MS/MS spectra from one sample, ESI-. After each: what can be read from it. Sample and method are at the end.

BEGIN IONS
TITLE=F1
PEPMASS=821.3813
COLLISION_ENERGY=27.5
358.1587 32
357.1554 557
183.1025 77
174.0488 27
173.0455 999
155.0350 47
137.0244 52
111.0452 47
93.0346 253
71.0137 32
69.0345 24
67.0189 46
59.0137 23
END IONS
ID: Fragments with one fitting formula: 137.0244 C7H5O3-, 93.0346 C6H5O-. Often a marker: 93.0346 (phenolate); isomers are possible.

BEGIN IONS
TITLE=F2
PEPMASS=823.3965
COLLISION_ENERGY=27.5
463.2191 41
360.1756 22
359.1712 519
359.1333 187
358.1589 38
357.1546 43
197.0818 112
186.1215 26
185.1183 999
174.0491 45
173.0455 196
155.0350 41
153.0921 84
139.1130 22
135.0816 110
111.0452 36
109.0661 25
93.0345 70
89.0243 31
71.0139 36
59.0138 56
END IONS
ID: Fragments with one fitting formula: 135.0816 C9H11O-, 93.0345 C6H5O-, 59.0138 C2H3O2-.

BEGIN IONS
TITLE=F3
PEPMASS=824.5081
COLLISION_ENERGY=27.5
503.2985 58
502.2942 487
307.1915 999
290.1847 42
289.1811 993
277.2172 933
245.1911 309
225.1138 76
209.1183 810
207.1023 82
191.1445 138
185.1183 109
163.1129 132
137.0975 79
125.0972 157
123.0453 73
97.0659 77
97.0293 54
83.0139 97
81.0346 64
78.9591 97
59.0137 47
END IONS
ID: Ion C44H75NO11P-, likely [M-H]- of C44H76NO11P; structure open. Likely class: Glycerophospholipids. Estimated probability 0.82.
Chance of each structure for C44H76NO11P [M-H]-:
- CCC=CCC=CCC=CCCCCCCCC(=O)OCC(COP(=O)([O-])OCC[N+](C)(C)C)OC(=O)CC=CCC1C(O)CC(O)C1C=CC(O)CCCCC 0.10
- CCC=CCC=CCC=CCCCCCCCC(=O)OC(COC(=O)CC=CCC1C(O)CC(O)C1C=CC(O)CCCCC)COP(=O)([O-])OCC[N+](C)(C)C 0.04
- something else 0.86
Peak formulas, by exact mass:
- 59.0137 C2H3O2-
- 78.9591 O3P-
- 81.0346 C5H5O-
- 83.0139 C4H3O2-
- 97.0293 C5H5O2-
- 97.0659 C6H9O-
- 123.0453 C7H7O2-
- 125.0972 C8H13O-
- 137.0975 C9H13O-
- 163.1129 C11H15O-
- 185.1183 C10H17O3-
- 191.1445 C13H19O-
- 207.1023 C12H15O3-
- 209.1183 C12H17O3-
- 225.1138 C12H17O4-
- 245.1911 C17H25O-
- 277.2172 C18H29O2-
- 289.1811 C18H25O3-
- 307.1915 C18H27O4-
- 502.2942 C25H45NO7P-
